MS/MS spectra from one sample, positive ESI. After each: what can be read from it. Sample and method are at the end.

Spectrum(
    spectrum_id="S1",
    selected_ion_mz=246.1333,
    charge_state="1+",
    peak_list=[(86.0602, 5, "C4H8NO+"), (87.0442, 71, "C4H7O2+"), (88.0476, 2), (101.0598, 51, "C5H9O2+"), (124.0871, 100), (130.0865, 4, "C6H12NO2+"), (148.0872, 4), (165.1137, 4), (172.0971, 38, "C8H14NO3+ (loss of C3H6O2)"), (186.1126, 28, "C9H16NO3+ (loss of C2H4O2)"), (187.1170, 3)]
)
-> C11H20NO5+; most likely C11H19NO5 as [M+H]+. No structure assigned. Retention time: 5.5 min.
Possible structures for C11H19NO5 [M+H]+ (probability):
14% CCC(=O)OCCN(CCOC(C)=O)C(C)=O (in silico)
5% CCC(=O)N(CCOC(C)=O)CCOC(C)=O (in silico)
81% not listed

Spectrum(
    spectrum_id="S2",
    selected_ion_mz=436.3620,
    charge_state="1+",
    peak_list=[(57.0704, 31, "C4H9+"), (69.0702, 5, "C5H9+"), (71.0858, 34, "C5H11+"), (73.0287, 71, "C3H5O2+"), (73.0655, 3), (80.9479, 4), (81.0701, 3), (83.0856, 5, "C6H11+"), (85.1013, 29, "C6H13+"), (87.0440, 5, "C4H7O2+"), (89.0598, 100), (90.9768, 5), (95.0855, 13, "C7H11+"), (97.1010, 3), (107.0703, 3), (107.0861, 3), (109.0652, 2), (109.1014, 3), (121.1013, 4), (133.0859, 41), (151.0968, 4), (162.9977, 11), (177.1131, 5), (182.1175, 3), (184.8894, 7), (195.1229, 51, "C8H19O5+"), (196.1273, 4), (391.3414, 25, "C22H47O5+ (loss of CH3NO)")]
)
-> C23H50NO6+; most likely C23H46O6 as [M+NH4]+. No structure assigned. Likely class: Carboxylic acids and derivatives. Retention time: 5.3 min.
Possible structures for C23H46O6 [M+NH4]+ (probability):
21% CCCCCCCCCCCCCCOCCOCCOCCOCCOC=O (in silico)
79% not listed

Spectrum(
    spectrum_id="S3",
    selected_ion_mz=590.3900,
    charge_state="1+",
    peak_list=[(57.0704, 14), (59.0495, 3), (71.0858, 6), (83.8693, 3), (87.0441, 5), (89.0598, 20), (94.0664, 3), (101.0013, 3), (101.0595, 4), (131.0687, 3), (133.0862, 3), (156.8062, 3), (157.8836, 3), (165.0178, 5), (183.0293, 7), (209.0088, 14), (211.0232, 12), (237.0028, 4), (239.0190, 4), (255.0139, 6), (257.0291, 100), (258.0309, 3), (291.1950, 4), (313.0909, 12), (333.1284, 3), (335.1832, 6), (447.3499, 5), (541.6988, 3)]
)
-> Fragments with one fitting formula: 89.0598 C4H9O2+, 71.0858 C5H11+, 57.0704 C4H9+. Often a marker: 89.0598 (polyethylene glycol unit); isomers are possible. Retention time: 5.3 min.

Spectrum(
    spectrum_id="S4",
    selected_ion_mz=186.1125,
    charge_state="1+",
    peak_list=[(57.0340, 5, "C3H5O+"), (60.0449, 6, "C2H6NO+"), (86.0601, 4, "C4H8NO+"), (87.0441, 25, "C4H7O2+ (loss of C5H9NO)"), (88.0217, 8), (101.0598, 100, "C5H9O2+ (loss of C4H7NO)"), (102.0632, 6), (114.9563, 8), (115.9643, 6), (116.9519, 4), (116.9720, 9), (117.9798, 13), (118.9678, 6), (119.9752, 8), (121.9658, 5), (123.0804, 4), (132.9669, 3), (134.9626, 3), (161.9697, 4), (163.9653, 3), (186.1134, 29, "C9H16NO3+ precursor")]
)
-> Best ion formula, uncertain: C9H16NO3+. Retention time: 5.4 min.

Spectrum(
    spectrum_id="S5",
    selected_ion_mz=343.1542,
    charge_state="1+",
    peak_list=[(80.9481, 8), (89.0599, 5), (105.0336, 69, "C7H5O+"), (106.0368, 5), (107.9670, 4), (163.0757, 100, "C10H11O2+"), (164.0788, 11), (281.2469, 5)]
)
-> Tentatively Di(propylene glycol) dibenzoate, CC(COCC(C)OC(=O)c1ccccc1)OC(=O)c1ccccc1 (C20H22O5, [M+H]+). Likely class: Benzene and substituted derivatives. Retention time: 5.4 min.
Possible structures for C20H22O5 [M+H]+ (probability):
60% Di(propylene glycol) dibenzoate, CC(COCC(C)OC(=O)c1ccccc1)OC(=O)c1ccccc1
11% 2-(2-benzoyloxypropoxy)propyl benzoate, CC(COC(=O)c1ccccc1)OCC(C)OC(=O)c1ccccc1
10% 3-(3-benzoyloxypropoxy)propyl benzoate, O=C(OCCCOCCCOC(=O)c1ccccc1)c1ccccc1
9% 2-(1-benzoyloxypropan-2-yloxy)propyl benzoate, CC(COC(=O)c1ccccc1)OC(C)COC(=O)c1ccccc1
10% not listed

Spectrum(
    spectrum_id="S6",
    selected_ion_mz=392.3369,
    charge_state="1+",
    peak_list=[(57.0704, 38, "C4H9+"), (59.9907, 6), (71.0859, 25, "C5H11+"), (73.0287, 100, "C3H5O2+"), (83.0854, 3), (85.1013, 12, "C6H13+"), (87.0442, 3), (89.0598, 45), (97.1013, 2), (107.0702, 2), (109.1014, 2), (116.0529, 24), (133.0862, 14), (149.0236, 18), (151.0967, 33, "C6H15O4+"), (172.1155, 30), (179.0909, 8, "C7H15O5+"), (184.8889, 4), (204.0878, 7), (347.3155, 5, "C20H43O4+ (loss of CH3NO)"), (375.3167, 3)]
)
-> C21H46NO5+; most likely C21H42O5 as [M+NH4]+. No structure assigned. Retention time: 5.3 min.
Possible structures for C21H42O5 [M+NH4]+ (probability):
17% CCCCCCCCCCCCCCOCCOCCOCCOC=O (in silico)
83% not listed

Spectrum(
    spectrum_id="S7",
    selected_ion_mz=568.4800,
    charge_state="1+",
    peak_list=[(50.0386, 5), (57.0704, 32, "C4H9+"), (59.0497, 8, "C3H7O+"), (69.0702, 8, "C5H9+"), (71.0857, 29, "C5H11+"), (81.0698, 9, "C6H9+"), (83.0856, 9, "C6H11+"), (85.1014, 12, "C6H13+"), (89.0598, 100), (90.9769, 12), (95.0855, 8, "C7H11+"), (97.1017, 8, "C7H13+"), (117.0911, 8, "C6H13O2+"), (122.8921, 6), (133.0859, 59), (158.9643, 16), (177.1118, 11), (226.9519, 36), (258.8575, 6)]
)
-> [M+NH4]+ of C30H62O8; a weak lead is CCCCCCCCCCCCCCCCOCCOCCOCCOCCOCCOCCOCCO or something close to it. Retention time: 5.4 min.
Possible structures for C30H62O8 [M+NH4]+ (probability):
55% CCCCCCCCCCCCCCCCOCCOCCOCCOCCOCCOCCOCCO
45% not listed

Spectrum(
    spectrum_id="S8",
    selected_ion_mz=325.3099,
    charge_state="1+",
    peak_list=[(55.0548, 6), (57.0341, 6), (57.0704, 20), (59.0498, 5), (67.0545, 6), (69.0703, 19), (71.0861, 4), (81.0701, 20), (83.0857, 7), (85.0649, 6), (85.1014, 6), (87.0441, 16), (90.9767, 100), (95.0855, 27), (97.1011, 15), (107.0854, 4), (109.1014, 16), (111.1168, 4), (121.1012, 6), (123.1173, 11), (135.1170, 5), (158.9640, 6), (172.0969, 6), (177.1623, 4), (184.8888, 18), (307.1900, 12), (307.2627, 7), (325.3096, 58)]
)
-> Fragments with one fitting formula: 123.1173 C9H15+, 121.1012 C9H13+, 109.1014 C8H13+, 97.1011 C7H13+, 95.0855 C7H11+, 87.0441 C4H7O2+, 85.1014 C6H13+, 83.0857 C6H11+, 81.0701 C6H9+, 69.0703 C5H9+, 67.0545 C5H7+, 59.0498 C3H7O+, 57.0704 C4H9+, 57.0341 C3H5O+, 55.0548 C4H7+. Retention time: 5.3 min.

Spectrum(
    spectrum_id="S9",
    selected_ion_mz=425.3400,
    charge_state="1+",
    peak_list=[(55.0549, 5, "C4H7+"), (57.0704, 26, "C4H9+"), (69.0703, 8, "C5H9+"), (71.0860, 16, "C5H11+"), (81.0702, 20, "C6H9+"), (83.0858, 5, "C6H11+"), (85.1012, 8, "C6H13+"), (87.0442, 6, "C4H7O2+"), (89.0600, 7), (90.9768, 9), (93.0703, 5, "C7H9+"), (95.0856, 21, "C7H11+"), (97.1014, 8, "C7H13+"), (107.0859, 6, "C8H11+"), (109.1010, 6, "C8H13+"), (118.9243, 4), (123.1174, 6, "C9H15+"), (133.1021, 7, "C10H13+"), (135.1169, 7, "C10H15+"), (157.1011, 4, "C12H13+"), (162.9976, 6), (180.9894, 9), (189.0646, 5), (213.8421, 4), (267.1743, 8, "C19H23O+"), (380.9489, 4), (391.3577, 21), (425.3417, 100, "C29H45O2+ precursor")]
)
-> Composition C29H45O2+; not identified further. Likely class: Steroids and steroid derivatives. A better scan would help confirm this. Retention time: 5.4 min.

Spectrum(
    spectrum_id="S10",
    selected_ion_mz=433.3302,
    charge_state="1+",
    peak_list=[(80.9481, 4), (87.0442, 9, "C4H7O2+"), (89.0595, 5), (90.9768, 25), (109.1005, 5, "C8H13+"), (119.0856, 51, "C9H11+"), (120.0891, 7), (135.0806, 20, "C9H11O+"), (148.0754, 6), (158.9640, 8), (160.0338, 4), (162.9980, 17), (228.8130, 4), (357.1006, 4), (387.3254, 4, "C26H43O2+ (loss of CH2O2)"), (433.3293, 100, "C27H45O4+ precursor")]
)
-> Best ion formula, uncertain: C27H45O4+. A better scan would help confirm this. Retention time: 5.4 min.

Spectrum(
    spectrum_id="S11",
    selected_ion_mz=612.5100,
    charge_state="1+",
    peak_list=[(54.9063, 5), (57.0705, 43, "C4H9+"), (59.0498, 5, "C3H7O+"), (63.9386, 4), (68.9551, 4), (69.0704, 5, "C5H9+"), (71.0860, 30, "C5H11+"), (73.0286, 6, "C3H5O2+"), (81.0700, 7, "C6H9+"), (85.1014, 26, "C6H13+"), (87.0445, 11, "C4H7O2+"), (89.0599, 100), (109.0645, 6, "C7H9O+"), (109.1013, 7, "C8H13+"), (133.0860, 50), (149.1093, 6), (172.1156, 9), (177.1124, 10), (236.0577, 7), (261.1317, 6), (303.9196, 6), (425.3424, 30), (475.3168, 9)]
)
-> C32H70NO9+; most likely C32H66O9 as [M+NH4]+. No structure assigned. Retention time: 5.4 min.
Possible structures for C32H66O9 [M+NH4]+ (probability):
47% CCCCCCCCCCCCCCCCOCCOCCOCCOCCOCCOCCOCCOCCO
53% not listed

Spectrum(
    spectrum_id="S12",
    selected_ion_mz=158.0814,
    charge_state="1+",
    peak_list=[(57.0703, 4, "C4H9+"), (73.0287, 100, "C3H5O2+ (loss of C4H7NO)"), (74.0320, 3), (86.0601, 33, "C4H8NO+ (loss of C3H4O2)"), (87.0442, 18, "C4H7O2+ (loss of C3H5NO)"), (90.9767, 83), (99.0807, 2), (100.0759, 4, "C5H10NO+ (loss of C2H2O2)"), (102.0914, 24, "C5H12NO+ (loss of C2O2)"), (112.0760, 5, "C6H10NO+ (loss of CH2O2)"), (158.0815, 74, "C7H12NO3+ precursor")]
)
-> Best ion formula, uncertain: C7H12NO3+. Retention time: 5.4 min.

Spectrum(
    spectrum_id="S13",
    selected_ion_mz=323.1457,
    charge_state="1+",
    peak_list=[(55.0548, 3, "C4H7+"), (57.0704, 4, "C4H9+"), (59.0497, 3, "C3H7O+"), (69.0702, 7, "C5H9+"), (71.0857, 4, "C5H11+"), (81.0699, 5, "C6H9+"), (83.0855, 6, "C6H11+"), (85.0283, 3, "C4H5O2+"), (87.0443, 19, "C4H7O2+"), (95.0856, 7, "C7H11+"), (99.0443, 5, "C5H7O2+"), (99.9324, 3), (101.0601, 3, "C5H9O2+"), (109.0652, 3, "C7H9O+"), (115.0756, 5, "C6H11O2+"), (147.1168, 4, "C11H15+"), (172.0970, 4), (184.8877, 6), (185.8880, 4), (251.1263, 5, "C12H20NaO4+ (loss of C3H4O2)"), (255.0579, 4), (287.2362, 7), (305.2474, 4), (323.1465, 100, "C15H24NaO6+ precursor")]
)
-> Best ion formula, uncertain: C15H24NaO6+. A better scan would help confirm this. Retention time: 5.4 min.

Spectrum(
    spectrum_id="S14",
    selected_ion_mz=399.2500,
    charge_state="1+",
    peak_list=[(55.0548, 35, "C4H7+"), (57.0704, 100, "C4H9+ (piece *CCCC)"), (59.0497, 6, "C3H7O+"), (67.0547, 8, "C5H7+"), (69.0703, 21, "C5H9+"), (71.0860, 9, "C5H11+"), (73.0287, 26, "C3H5O2+"), (81.0701, 28, "C6H9+"), (83.0857, 44, "C6H11+"), (85.0653, 7, "C5H9O+"), (95.0493, 6, "C6H7O+"), (95.0856, 27, "C7H11+"), (97.1014, 8, "C7H13+"), (98.9845, 7, "H4O4P+"), (101.0963, 29, "C6H13O+ (piece *CCOCCCC)"), (109.1013, 24, "C8H13+"), (121.1013, 8, "C9H13+"), (123.1169, 7, "C9H15+"), (133.0854, 7, "C6H13O3+"), (135.1166, 8, "C10H15+"), (137.1321, 6, "C10H17+"), (162.9975, 7), (199.0732, 67, "C6H16O5P+"), (299.1614, 12, "C12H28O6P+ (piece *OP(=O)(OCCOCCCC)OCCOCCCC)"), (311.2938, 8), (337.3099, 23), (363.3286, 39), (364.3305, 7)]
)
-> Likely Tri(butoxyethyl)phosphate, CCCCOCCOP(=O)(OCCOCCCC)OCCOCCCC (C18H39O7P, [M+H]+). Retention time: 5.4 min.
Possible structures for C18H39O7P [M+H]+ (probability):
84% Tri(butoxyethyl)phosphate, CCCCOCCOP(=O)(OCCOCCCC)OCCOCCCC
16% not listed

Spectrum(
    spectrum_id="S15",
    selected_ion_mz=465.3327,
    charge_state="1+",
    peak_list=[(55.0549, 2, "C4H7+"), (57.0703, 8, "C4H9+"), (59.0497, 2, "C3H7O+"), (69.0701, 2, "C5H9+"), (71.0859, 10, "C5H11+"), (81.0702, 2, "C6H9+"), (85.1014, 7, "C6H13+"), (87.0442, 2, "C4H7O2+"), (89.0598, 18), (90.9767, 4), (107.0855, 2, "C8H11+"), (133.0858, 11), (158.9636, 2), (195.1229, 2), (202.0218, 2), (203.1961, 2), (205.1319, 2), (209.1160, 2, "C10H18NaO3+"), (239.1499, 8), (382.0038, 2), (421.0097, 2), (465.3344, 100, "C29H46NaO3+ precursor")]
)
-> C29H46NaO3+; most likely C29H46O3 as [M+Na]+. No structure assigned. This ion alone may not settle the call. Retention time: 5.3 min.

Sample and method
Sample origin: Homo sapiens
MS platform: Q Exactive
Study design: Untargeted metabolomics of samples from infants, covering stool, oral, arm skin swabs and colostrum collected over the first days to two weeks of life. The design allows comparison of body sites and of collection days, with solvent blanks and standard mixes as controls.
Time: day 2
Extract: ethanol-water (9:1)
Material: oral cavity swab
Method: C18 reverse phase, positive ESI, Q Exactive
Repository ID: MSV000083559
